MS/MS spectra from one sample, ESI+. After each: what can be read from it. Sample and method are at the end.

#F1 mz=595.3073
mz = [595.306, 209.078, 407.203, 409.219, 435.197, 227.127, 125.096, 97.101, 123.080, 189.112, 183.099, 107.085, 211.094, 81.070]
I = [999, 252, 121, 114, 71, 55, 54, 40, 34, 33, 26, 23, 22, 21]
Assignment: Best ion formula, uncertain: C29H48NaO11+. This ion alone may not settle the call. Elutes at 5.5 min.
Peaks: 81.070 C6H9+; 97.101 C7H13+; 107.085 C8H11+; 123.080 C8H11O+; 125.096 C8H13O+; 183.099 C8H16NaO3+; 189.112 C9H17O4+; 209.078 C9H14NaO4+; 211.094 C9H16NaO4+; 227.127 C12H19O4+; 407.203 C20H32NaO7+ loss of C9H16O4; 409.219 C20H34NaO7+ loss of C9H14O4; 435.197 C21H32NaO8+ loss of C8H16O3; 595.306 C29H48NaO11+ (precursor)

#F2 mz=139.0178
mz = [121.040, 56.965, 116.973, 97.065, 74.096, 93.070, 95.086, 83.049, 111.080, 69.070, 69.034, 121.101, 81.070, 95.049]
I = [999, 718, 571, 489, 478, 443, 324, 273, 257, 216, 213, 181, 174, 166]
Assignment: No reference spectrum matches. Formula: undetermined. Elutes at 5.6 min.

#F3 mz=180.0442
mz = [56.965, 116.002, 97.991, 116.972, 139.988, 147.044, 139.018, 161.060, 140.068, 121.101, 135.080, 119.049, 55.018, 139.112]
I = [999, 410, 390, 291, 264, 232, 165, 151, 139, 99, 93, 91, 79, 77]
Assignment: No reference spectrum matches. Formula: undetermined. Fragments with one fitting formula: 55.018 C3H3O+. Elutes at 5.6 min.

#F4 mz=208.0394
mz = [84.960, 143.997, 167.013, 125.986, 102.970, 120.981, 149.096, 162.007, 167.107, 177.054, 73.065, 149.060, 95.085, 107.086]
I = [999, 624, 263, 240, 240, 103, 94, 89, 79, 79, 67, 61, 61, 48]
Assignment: Likely inorganic or metal-containing ion. A better scan would help confirm this. Elutes at 5.6 min.

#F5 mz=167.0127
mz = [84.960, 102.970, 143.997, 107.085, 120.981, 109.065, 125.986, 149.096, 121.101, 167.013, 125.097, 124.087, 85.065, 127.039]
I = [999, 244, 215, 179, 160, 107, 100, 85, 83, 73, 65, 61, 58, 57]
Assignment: Likely calcium adduct ion: CaC5H7N2O2+. Elutes at 5.8 min.

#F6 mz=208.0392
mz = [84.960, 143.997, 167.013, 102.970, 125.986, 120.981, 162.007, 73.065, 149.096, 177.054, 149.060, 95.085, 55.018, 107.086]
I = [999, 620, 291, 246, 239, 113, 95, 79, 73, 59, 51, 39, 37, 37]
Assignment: Likely calcium adduct ion: CaC7H10N3O2+. A better scan would help confirm this. Elutes at 5.9 min.

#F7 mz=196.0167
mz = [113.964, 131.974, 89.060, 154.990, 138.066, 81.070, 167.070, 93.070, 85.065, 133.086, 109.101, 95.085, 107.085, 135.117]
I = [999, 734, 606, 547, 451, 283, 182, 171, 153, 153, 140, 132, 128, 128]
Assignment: Likely iron adduct ion: FeC6H10N3O+. Elutes at 5.9 min.

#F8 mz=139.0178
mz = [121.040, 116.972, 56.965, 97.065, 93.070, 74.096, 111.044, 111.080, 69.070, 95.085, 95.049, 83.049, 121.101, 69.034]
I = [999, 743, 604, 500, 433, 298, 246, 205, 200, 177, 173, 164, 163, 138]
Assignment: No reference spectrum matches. Formula: undetermined. Elutes at 5.9 min.

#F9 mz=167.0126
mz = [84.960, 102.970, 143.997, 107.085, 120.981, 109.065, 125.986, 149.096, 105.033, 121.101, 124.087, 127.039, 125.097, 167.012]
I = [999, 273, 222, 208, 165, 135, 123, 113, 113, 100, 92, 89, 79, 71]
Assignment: Likely calcium adduct ion: CaC5H7N2O2+. Elutes at 6.1 min.

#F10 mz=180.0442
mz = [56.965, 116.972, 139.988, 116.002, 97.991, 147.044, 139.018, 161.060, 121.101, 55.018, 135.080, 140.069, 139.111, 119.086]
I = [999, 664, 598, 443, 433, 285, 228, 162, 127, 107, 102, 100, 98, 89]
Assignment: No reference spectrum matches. Formula: undetermined. Fragments with one fitting formula: 55.018 C3H3O+. Elutes at 6.1 min.

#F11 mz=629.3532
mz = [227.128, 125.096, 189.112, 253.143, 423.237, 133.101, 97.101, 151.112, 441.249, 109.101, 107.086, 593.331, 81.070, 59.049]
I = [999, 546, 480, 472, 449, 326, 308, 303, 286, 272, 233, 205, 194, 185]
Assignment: Likely formula C32H52O12 ([M+H]+, ion C32H53O12+). Elutes at 6.1 min.
Peaks: 59.049 C3H7O+; 81.070 C6H9+; 97.101 C7H13+; 107.086 C8H11+; 109.101 C8H13+; 125.096 C8H13O+; 133.101 C10H13+; 151.112 C10H15O+; 189.112 C9H17O4+; 227.128 C12H19O4+; 253.143 C14H21O4+; 423.237 C23H35O7+; 441.249 C23H37O8+ loss of C9H16O4; 593.331 C32H49O10+ loss of 2 H2O

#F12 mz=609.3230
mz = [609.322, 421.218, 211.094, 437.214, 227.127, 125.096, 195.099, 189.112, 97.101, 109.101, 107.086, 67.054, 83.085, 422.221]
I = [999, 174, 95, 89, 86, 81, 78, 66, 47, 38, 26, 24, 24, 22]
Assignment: Best ion formula, uncertain: C30H50NaO11+. Elutes at 6.2 min.
Peaks: 67.054 C5H7+; 83.085 C6H11+; 97.101 C7H13+; 107.086 C8H11+; 109.101 C8H13+; 125.096 C8H13O+; 189.112 C9H17O4+; 195.099 C9H16NaO3+; 211.094 C9H16NaO4+; 227.127 C12H19O4+; 421.218 C21H34NaO7+ loss of C9H16O4; 437.214 C21H34NaO8+ loss of C9H16O3; 609.322 C30H50NaO11+ (precursor)

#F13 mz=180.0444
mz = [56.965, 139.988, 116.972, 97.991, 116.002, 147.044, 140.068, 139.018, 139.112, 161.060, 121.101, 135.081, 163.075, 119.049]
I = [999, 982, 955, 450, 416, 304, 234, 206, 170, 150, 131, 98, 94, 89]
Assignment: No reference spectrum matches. Formula: undetermined. Elutes at 6.3 min.

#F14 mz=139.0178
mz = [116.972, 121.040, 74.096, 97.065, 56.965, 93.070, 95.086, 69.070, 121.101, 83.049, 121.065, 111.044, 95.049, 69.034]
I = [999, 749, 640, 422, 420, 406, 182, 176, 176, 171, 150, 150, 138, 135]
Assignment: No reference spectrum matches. Formula: undetermined. Elutes at 6.3 min.

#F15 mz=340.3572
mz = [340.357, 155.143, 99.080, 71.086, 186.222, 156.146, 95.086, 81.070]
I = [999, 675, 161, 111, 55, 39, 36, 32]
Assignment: Best ion formula, uncertain: C22H46NO+. Elutes at 6.3 min.
Ranked candidates for C22H46NO [M]+: CCCCCCCCCC[N+](C)(C)CCCCC(=O)CCCCC (in silico) (15%); other (85%)
Peaks: 71.086 C5H11+; 81.070 C6H9+; 95.086 C7H11+; 99.080 C6H11O+; 155.143 C10H19O+ loss of C12H27N; 186.222 C12H28N+ loss of C10H18O; 340.357 C22H46NO+ (precursor)

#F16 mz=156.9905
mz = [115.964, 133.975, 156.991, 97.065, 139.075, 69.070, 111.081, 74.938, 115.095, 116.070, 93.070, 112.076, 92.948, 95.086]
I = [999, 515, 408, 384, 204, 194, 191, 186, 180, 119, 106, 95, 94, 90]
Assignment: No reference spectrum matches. Formula: undetermined. Elutes at 6.3 min.

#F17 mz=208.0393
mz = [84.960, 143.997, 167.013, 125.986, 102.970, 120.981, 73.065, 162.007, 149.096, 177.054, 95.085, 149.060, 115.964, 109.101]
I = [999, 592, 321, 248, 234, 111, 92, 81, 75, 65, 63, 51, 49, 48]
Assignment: Likely calcium adduct ion: CaC7H10N3O2+. A better scan would help confirm this. Elutes at 6.4 min.

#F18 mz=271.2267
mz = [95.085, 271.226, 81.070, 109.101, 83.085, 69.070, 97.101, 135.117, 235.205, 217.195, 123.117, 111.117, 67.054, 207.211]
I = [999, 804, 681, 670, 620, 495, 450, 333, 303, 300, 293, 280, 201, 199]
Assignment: Likely formula C16H30O3 ([M+H]+, ion C16H31O3+). Elutes at 6.4 min.
Peaks: 67.054 C5H7+; 69.070 C5H9+; 81.070 C6H9+ loss of C10H22O3; 83.085 C6H11+ loss of C10H20O3; 95.085 C7H11+ loss of C9H20O3; 97.101 C7H13+ loss of C9H18O3; 109.101 C8H13+ loss of C8H18O3; 111.117 C8H15+ loss of C8H16O3; 123.117 C9H15+ loss of C7H16O3; 135.117 C10H15+ loss of C6H16O3; 207.211 C15H27+ loss of CH2O2 + H2O; 217.195 C16H25+ loss of 3 H2O; 235.205 C16H27O+ loss of 2 H2O; 271.226 C16H31O3+ (precursor)

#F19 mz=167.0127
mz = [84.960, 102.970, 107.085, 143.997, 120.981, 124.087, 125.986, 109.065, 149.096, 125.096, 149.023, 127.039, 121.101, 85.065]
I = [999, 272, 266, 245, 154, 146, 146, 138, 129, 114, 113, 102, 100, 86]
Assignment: Likely calcium adduct ion: CaC5H7N2O2+. Elutes at 6.4 min.

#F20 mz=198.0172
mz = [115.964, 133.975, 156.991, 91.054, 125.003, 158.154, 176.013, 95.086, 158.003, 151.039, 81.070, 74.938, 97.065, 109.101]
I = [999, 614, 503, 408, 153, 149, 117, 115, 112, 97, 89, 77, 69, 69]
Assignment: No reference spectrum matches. Formula: undetermined. Elutes at 6.4 min.

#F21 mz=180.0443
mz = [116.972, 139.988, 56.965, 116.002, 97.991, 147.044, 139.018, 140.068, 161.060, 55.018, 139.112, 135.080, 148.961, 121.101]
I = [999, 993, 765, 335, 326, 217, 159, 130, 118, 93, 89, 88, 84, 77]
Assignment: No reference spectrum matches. Formula: undetermined. Fragments with one fitting formula: 55.018 C3H3O+. Elutes at 6.5 min.

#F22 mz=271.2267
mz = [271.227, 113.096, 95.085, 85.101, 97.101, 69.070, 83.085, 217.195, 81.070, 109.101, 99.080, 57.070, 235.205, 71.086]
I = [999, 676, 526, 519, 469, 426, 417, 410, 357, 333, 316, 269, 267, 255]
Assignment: Likely formula C16H30O3 ([M+H]+, ion C16H31O3+). Elutes at 6.6 min.
Peaks: 57.070 C4H9+; 69.070 C5H9+; 71.086 C5H11+; 81.070 C6H9+ loss of C10H22O3; 83.085 C6H11+ loss of C10H20O3; 85.101 C6H13+ loss of C10H18O3; 95.085 C7H11+ loss of C9H20O3; 97.101 C7H13+ loss of C9H18O3; 99.080 C6H11O+ loss of C10H20O2; 109.101 C8H13+ loss of C8H18O3; 113.096 C7H13O+ loss of C9H18O2; 217.195 C16H25+ loss of 3 H2O; 235.205 C16H27O+ loss of 2 H2O; 271.227 C16H31O3+ (precursor)

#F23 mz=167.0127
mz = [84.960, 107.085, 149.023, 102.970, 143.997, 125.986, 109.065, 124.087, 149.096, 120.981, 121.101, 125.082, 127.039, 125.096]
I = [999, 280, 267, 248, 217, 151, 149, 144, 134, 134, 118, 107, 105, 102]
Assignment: Likely calcium adduct ion: CaC5H7N2O2+. A better scan would help confirm this. Elutes at 6.6 min.

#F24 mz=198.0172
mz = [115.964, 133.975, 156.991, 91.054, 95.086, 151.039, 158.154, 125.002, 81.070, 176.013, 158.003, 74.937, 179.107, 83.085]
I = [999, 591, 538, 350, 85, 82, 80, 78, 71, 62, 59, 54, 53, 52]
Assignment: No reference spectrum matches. Formula: undetermined. Elutes at 6.6 min.

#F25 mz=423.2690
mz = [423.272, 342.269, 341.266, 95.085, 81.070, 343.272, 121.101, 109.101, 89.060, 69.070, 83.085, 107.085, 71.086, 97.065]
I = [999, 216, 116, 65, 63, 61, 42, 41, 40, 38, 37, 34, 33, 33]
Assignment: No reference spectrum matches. Formula: undetermined. Fragments with one fitting formula: 121.101 C9H13+, 109.101 C8H13+, 107.085 C8H11+, 97.065 C6H9O+, 95.085 C7H11+, 89.060 C4H9O2+, 83.085 C6H11+, 81.070 C6H9+, 71.086 C5H11+, 69.070 C5H9+. Elutes at 6.7 min.

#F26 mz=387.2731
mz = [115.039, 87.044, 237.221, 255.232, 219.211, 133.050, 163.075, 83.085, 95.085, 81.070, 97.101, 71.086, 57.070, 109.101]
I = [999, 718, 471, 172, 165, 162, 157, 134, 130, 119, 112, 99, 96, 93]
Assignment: Likely formula C21H38O6 ([M+H]+, ion C21H39O6+). A better scan would help confirm this. Elutes at 6.7 min.
Peaks: 57.070 C4H9+; 71.086 C5H11+; 81.070 C6H9+; 83.085 C6H11+; 87.044 C4H7O2+; 95.085 C7H11+; 97.101 C7H13+; 109.101 C8H13+; 115.039 C5H7O3+; 133.050 C5H9O4+; 163.075 C10H11O2+; 219.211 C16H27+ loss of C5H12O6; 237.221 C16H29O+ loss of C5H10O5; 255.232 C16H31O2+ loss of C5H8O4

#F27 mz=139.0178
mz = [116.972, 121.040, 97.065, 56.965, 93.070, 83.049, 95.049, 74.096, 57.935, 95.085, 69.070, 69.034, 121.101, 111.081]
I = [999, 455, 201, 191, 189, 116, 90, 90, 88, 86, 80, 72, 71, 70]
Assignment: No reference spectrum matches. Formula: undetermined. Elutes at 6.8 min.

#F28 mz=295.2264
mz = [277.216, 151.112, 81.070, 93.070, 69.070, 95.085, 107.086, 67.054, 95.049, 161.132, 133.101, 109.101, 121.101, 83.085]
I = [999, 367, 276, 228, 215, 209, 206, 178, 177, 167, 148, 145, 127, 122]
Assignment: Likely formula C18H30O3 ([M+H]+, ion C18H31O3+). Elutes at 6.9 min.
Peaks: 67.054 C5H7+; 69.070 C5H9+; 81.070 C6H9+; 83.085 C6H11+; 93.070 C7H9+; 95.049 C6H7O+; 95.085 C7H11+; 107.086 C8H11+ loss of C10H20O3; 109.101 C8H13+ loss of C10H18O3; 121.101 C9H13+ loss of C9H18O3; 133.101 C10H13+ loss of C8H18O3; 151.112 C10H15O+ loss of C8H16O2; 161.132 C12H17+ loss of C6H14O3; 277.216 C18H29O2+ loss of H2O

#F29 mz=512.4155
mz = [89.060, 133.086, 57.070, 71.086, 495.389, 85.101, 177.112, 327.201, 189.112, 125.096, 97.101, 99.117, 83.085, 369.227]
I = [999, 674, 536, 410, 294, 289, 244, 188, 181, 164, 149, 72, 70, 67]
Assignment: [M+NH4]+ of C26H54O8; a weak lead is Dodecylheptaglycol, CCCCCCCCCCCCOCCOCCOCCOCCOCCOCCOCCO or something close to it. Likely class: Organooxygen compounds. Elutes at 7.0 min.
Ranked candidates for C26H54O8 [M+NH4]+: Dodecylheptaglycol, CCCCCCCCCCCCOCCOCCOCCOCCOCCOCCOCCO (52%); other (48%)
Peaks: 57.070 C4H9+; 71.086 C5H11+; 83.085 C6H11+; 85.101 C6H13+; 89.060 C4H9O2+; 97.101 C7H13+; 99.117 C7H15+; 125.096 C8H13O+; 133.086 C6H13O3+; 177.112 C8H17O4+; 189.112 C9H17O4+; 327.201 C14H31O8+ loss of C12H27N; 495.389 C26H55O8+ loss of NH3

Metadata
Source given for the study: built environment
Instrument: Q Exactive
Setting: research building
Extract: 50% ethanol
Material: plastic surface swab
Method: C18 positive ESI Q Exactive Plus
Surface location: elevator_DoorClose
Data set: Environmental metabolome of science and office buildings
